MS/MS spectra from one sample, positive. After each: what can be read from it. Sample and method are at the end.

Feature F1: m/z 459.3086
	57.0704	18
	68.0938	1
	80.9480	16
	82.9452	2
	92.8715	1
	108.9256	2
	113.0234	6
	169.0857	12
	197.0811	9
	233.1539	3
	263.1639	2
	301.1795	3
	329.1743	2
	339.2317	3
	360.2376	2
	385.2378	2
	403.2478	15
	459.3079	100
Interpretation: Precursor loses C4H8 to 403.2478. Small ions: 113.0234 C5H5O3+, 57.0704 C4H9+. No confident formula. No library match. Observed at 329 s.

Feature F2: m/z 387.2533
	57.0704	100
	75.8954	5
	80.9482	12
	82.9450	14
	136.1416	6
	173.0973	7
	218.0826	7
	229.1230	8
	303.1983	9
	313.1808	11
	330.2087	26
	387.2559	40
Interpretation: Tentative composition C24H35O4+. Estimated probability 0.63. Observed at 330 s.
Peak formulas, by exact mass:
  57.0704 = C4H9+
  229.1230 = C15H17O2+ loss of C9H18O2
  313.1808 = C20H25O3+ loss of C4H10O
  387.2559 = precursor

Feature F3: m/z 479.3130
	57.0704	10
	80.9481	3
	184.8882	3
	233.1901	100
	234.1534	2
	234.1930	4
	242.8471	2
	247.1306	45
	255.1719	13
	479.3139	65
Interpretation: C29H44NaO4+; most likely C29H44O4 as [M+Na]+. No structure assigned. A better scan would help confirm this. Estimated probability 0.79. Observed at 330 s.
Peak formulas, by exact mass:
  57.0704 = C4H9+
  233.1901 = C16H25O+
  247.1306 = C13H20NaO3+
  255.1719 = C16H24NaO+
  479.3139 = precursor

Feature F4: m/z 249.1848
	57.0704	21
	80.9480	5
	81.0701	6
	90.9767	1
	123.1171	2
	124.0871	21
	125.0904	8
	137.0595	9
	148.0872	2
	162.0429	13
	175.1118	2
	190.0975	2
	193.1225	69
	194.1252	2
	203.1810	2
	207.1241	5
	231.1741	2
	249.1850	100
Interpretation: [M+H]+ of C16H24O2; a weak lead is 3',5'-Bis(tert-butyl)-4'-hydroxyacetophenone, CC(=O)c1cc(C(C)(C)C)c(O)c(C(C)(C)C)c1 or something close to it. Estimated probability 0.67. Observed at 331 s.
Possible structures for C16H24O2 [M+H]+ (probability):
  3',5'-Bis(tert-butyl)-4'-hydroxyacetophenone, CC(=O)c1cc(C(C)(C)C)c(O)c(C(C)(C)C)c1, p=35%
  methyl 3,5-ditert-butylbenzoate, COC(=O)c1cc(C(C)(C)C)cc(C(C)(C)C)c1, p=6%
  3,5-ditert-butyl-2-methoxybenzaldehyde, COc1c(C=O)cc(C(C)(C)C)cc1C(C)(C)C, p=4%
  none of these, p=55%
Peak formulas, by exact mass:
  57.0704 = C4H9+ loss of C12H16O2
  81.0701 = C6H9+ loss of C10H16O2
  137.0595 = C8H9O2+ loss of C8H16
  193.1225 = C12H17O2+ loss of C4H8
  249.1850 = precursor

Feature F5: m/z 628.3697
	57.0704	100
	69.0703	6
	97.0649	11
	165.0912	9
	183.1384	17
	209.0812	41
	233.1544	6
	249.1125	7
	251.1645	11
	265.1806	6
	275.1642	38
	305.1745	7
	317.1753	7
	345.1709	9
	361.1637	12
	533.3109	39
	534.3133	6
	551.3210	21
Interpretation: C32H54NO11+; most likely C32H50O11 as [M+NH4]+. No structure assigned. Estimated probability 0.84. Observed at 331 s.
Peak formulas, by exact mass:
  57.0704 = C4H9+
  69.0703 = C5H9+
  97.0649 = C6H9O+
  165.0912 = C10H13O2+
  183.1384 = C11H19O2+
  209.0812 = C11H13O4+
  233.1544 = C15H21O2+
  249.1125 = C14H17O4+
  251.1645 = C15H23O3+
  265.1806 = C16H25O3+
  275.1642 = C17H23O3+
  305.1745 = C18H25O4+
  317.1753 = C19H25O4+
  345.1709 = C20H25O5+
  533.3109 = C30H45O8+ loss of C2H9NO3
  551.3210 = C30H47O9+ loss of C2H7NO2

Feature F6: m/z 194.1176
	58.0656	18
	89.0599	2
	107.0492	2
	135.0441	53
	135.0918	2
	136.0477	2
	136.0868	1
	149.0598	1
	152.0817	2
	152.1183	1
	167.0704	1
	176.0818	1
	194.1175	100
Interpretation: C11H16NO2+; most likely C11H16NO2 as [M]+. No structure assigned. Estimated probability 0.88. Observed at 331 s.
Possible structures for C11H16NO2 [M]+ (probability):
  (4-carboxyphenyl)methyl-trimethylazanium, C[N+](C)(C)Cc1ccc(C(=O)O)cc1, p=57%
  (3-carboxyphenyl)methyl-trimethylazanium, C[N+](C)(C)Cc1cccc(C(=O)O)c1, p=6%
  none of these, p=37%
Peak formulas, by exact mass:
  58.0656 = C3H8N+ loss of C8H8O2
  135.0441 = C8H7O2+ loss of C3H9N
  194.1175 = precursor

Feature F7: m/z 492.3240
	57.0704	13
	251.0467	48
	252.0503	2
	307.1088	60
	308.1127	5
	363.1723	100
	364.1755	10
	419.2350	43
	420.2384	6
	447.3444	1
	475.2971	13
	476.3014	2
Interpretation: Tentatively bis(2,4-ditert-butylphenyl) hydrogen phosphate, CC(C)(C)c1ccc(OP(=O)(O)Oc2ccc(C(C)(C)C)cc2C(C)(C)C)c(C(C)(C)C)c1 (C28H43O4P, [M+NH4]+). Likely class: Organic phosphoric acids and derivatives. Estimated probability 0.64. Observed at 332 s.
Possible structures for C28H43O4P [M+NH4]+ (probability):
  bis(2,4-ditert-butylphenyl) hydrogen phosphate, CC(C)(C)c1ccc(OP(=O)(O)Oc2ccc(C(C)(C)C)cc2C(C)(C)C)c(C(C)(C)C)c1, p=64%
  bis(2,6-ditert-butylphenyl) hydrogen phosphate, CC(C)(C)c1cccc(C(C)(C)C)c1OP(=O)(O)Oc1c(C(C)(C)C)cccc1C(C)(C)C, p=4%
  bis(3,5-ditert-butylphenyl) hydrogen phosphate, CC(C)(C)c1cc(OP(=O)(O)Oc2cc(C(C)(C)C)cc(C(C)(C)C)c2)cc(C(C)(C)C)c1, p=3%
  none of these, p=29%
Peak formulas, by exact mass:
  57.0704 = C4H9+
  251.0467 = C12H12O4P+
  307.1088 = C16H20O4P+ loss of C12H27N
  363.1723 = C20H28O4P+ loss of C8H19N
  419.2350 = C24H36O4P+ loss of C4H11N
  475.2971 = C28H44O4P+ loss of NH3

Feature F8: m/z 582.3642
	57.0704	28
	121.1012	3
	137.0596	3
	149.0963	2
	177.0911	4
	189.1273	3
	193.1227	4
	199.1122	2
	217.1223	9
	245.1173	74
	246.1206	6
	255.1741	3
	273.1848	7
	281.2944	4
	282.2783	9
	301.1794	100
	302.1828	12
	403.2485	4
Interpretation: Tentative composition C31H52NO9+. This ion alone may not settle the call. Estimated probability 0.74. Observed at 332 s.
Peak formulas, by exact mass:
  57.0704 = C4H9+
  193.1227 = C12H17O2+
  217.1223 = C14H17O2+
  245.1173 = C15H17O3+
  273.1848 = C18H25O2+
  282.2783 = C18H36NO+
  301.1794 = C19H25O3+
  403.2485 = C24H35O5+ loss of C7H17NO4

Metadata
Source given for the study: environmental samples
MS platform: Q Exactive
Preparation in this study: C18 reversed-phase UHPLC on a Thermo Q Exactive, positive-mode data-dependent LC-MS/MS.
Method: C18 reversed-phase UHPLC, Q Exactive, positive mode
Dataset: EMP 500 Metabolomics
Accession: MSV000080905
